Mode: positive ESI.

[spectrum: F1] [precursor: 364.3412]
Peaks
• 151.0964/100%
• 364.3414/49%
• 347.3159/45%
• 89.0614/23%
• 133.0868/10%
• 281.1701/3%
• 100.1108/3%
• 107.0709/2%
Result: [M+NH4]+ of C20H42O4; probably 2-[2-(2-tetradecoxyethoxy)ethoxy]ethanol, CCCCCCCCCCCCCCOCCOCCOCCO or a near isomer. Class: Organooxygen compounds. (p = 0.72). It comes off at 2.7 min.
Peaks: 151.0964 C6H15O4+; 347.3159 C20H43O4+ (loss of NH3); 364.3414 C20H46NO4+ (precursor)
Ranked candidates for C20H42O4 [M+NH4]+: 2-[2-(2-tetradecoxyethoxy)ethoxy]ethanol, CCCCCCCCCCCCCCOCCOCCOCCO: 0.72; other: 0.28

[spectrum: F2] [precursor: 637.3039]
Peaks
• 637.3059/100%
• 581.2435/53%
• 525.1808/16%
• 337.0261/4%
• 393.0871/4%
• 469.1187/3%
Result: Ion formula probably C33H51O8P2+. This ion alone may not settle the call. (p = 0.73). It comes off at 2.7 min.
Peaks: 393.0871 C15H23O8P2+; 469.1187 C21H27O8P2+ (loss of C12H24); 525.1808 C25H35O8P2+ (loss of C8H16); 581.2435 C29H43O8P2+ (loss of C4H8); 637.3059 C33H51O8P2+ (precursor)

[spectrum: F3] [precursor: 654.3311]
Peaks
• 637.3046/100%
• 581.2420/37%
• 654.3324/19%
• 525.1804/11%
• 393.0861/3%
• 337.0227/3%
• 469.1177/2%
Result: Ion formula probably C33H54NO8P2+. (p = 0.51). It comes off at 2.7 min.
Peaks: 525.1804 C25H35O8P2+ (loss of C8H19N); 581.2420 C29H43O8P2+ (loss of C4H11N); 637.3046 C33H51O8P2+ (loss of NH3); 654.3324 C33H54NO8P2+ (precursor)
Ranked candidates for C33H50O8P2 [M+NH4]+: CC(C)(C)c1ccc(OP2(=O)OCC3(CO2)COP(=O)(Oc2ccc(C(C)(C)C)cc2C(C)(C)C)OC3)c(C(C)(C)C)c1: 0.38; other: 0.62

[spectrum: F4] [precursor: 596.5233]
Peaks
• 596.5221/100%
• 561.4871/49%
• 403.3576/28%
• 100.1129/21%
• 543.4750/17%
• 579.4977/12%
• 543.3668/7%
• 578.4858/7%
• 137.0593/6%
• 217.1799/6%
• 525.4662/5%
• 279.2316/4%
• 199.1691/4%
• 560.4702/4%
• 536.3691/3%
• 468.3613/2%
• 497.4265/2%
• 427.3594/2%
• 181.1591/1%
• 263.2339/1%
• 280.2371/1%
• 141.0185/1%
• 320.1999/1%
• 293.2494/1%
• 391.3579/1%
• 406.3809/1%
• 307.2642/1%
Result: Ion formula probably C36H70NO5+. This ion alone may not settle the call. (p = 0.62). It comes off at 2.7 min.
Peaks: 137.0593 C8H9O2+; 199.1691 C12H23O2+; 217.1799 C12H25O3+; 279.2316 C18H31O2+; 525.4662 C36H61O2+ (loss of H9NO3); 543.4750 C36H63O3+ (loss of 2 H2O + NH3); 561.4871 C36H65O4+ (loss of H2O + NH3); 579.4977 C36H67O5+ (loss of NH3); 596.5221 C36H70NO5+ (precursor)

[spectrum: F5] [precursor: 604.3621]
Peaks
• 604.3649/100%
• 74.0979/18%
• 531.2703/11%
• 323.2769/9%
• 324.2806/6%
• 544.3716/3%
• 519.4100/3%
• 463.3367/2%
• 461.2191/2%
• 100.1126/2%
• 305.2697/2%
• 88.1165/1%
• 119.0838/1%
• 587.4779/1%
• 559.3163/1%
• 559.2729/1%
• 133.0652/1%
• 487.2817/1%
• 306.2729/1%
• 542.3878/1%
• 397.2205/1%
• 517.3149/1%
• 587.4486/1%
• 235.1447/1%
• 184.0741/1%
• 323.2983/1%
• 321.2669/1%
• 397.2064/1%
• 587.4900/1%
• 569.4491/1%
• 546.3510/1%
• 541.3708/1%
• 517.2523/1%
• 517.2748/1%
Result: Small ions: 100.1126 C6H14N+, 74.0979 C4H12N+. It comes off at 2.8 min.

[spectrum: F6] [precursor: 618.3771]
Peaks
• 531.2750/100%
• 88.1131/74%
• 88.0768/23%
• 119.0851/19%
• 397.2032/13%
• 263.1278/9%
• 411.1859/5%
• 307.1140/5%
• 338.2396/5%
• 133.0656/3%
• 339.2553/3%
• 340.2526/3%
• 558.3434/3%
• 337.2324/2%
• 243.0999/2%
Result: Small ions: 88.1131 C5H14N+, 88.0768 C4H10NO+. It comes off at 2.8 min.

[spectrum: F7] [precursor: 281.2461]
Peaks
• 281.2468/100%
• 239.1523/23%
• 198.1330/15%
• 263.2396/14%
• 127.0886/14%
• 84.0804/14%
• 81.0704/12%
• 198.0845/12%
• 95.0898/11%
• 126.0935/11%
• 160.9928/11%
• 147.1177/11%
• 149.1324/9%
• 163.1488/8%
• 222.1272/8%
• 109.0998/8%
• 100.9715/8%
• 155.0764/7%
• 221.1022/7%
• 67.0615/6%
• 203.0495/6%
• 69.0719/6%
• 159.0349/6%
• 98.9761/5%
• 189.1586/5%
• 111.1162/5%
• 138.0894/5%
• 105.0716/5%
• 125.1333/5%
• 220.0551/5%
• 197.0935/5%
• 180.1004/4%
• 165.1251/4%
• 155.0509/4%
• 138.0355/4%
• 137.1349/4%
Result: Small ions: 163.1488 C12H19+, 149.1324 C11H17+, 125.1333 C9H17+, 111.1162 C8H15+, 81.0704 C6H9+. It comes off at 2.8 min.

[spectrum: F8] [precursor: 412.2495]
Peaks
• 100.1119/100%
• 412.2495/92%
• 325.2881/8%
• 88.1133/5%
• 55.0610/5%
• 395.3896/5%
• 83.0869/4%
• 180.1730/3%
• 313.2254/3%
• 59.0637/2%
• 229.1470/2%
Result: Small ions: 100.1119 C6H14N+, 88.1133 C5H14N+. Ranked ion formulas (unconfirmed): C25H34NO4+, score 0.29. It comes off at 2.8 min.

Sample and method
Source: Homo sapiens
Material: plasma
Clinical group: healthy control
Treatment: rest
Method: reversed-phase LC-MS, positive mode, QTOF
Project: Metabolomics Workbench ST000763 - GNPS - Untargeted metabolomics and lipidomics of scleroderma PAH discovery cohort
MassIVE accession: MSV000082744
